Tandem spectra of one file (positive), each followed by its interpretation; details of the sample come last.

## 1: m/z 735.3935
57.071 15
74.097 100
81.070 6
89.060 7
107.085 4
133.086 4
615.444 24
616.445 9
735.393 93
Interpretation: Small ions: 89.060 C4H9O2+, 81.070 C6H9+, 74.097 C4H12N+. Observed at 597 s.

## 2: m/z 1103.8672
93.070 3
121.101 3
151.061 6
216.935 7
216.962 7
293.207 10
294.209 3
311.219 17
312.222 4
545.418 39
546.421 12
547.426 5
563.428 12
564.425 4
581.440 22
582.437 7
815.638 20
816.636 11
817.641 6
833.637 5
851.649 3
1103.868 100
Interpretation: Small ions: 121.101 C9H13+, 93.070 C7H9+. Observed at 602 s.

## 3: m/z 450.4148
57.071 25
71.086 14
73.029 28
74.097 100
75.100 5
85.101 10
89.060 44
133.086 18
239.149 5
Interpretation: Tentative composition C25H56NO5+. Observed at 604 s.
Peaks: 57.071 = C4H9+ | 71.086 = C5H11+ | 73.029 = C3H5O2+ | 85.101 = C6H13+

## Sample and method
Instrument: Q Exactive HF
Study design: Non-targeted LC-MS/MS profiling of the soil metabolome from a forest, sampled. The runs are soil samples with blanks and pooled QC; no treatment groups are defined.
Run type: blank
Title: Tuebingen Forest Soil Meta-Metabolome
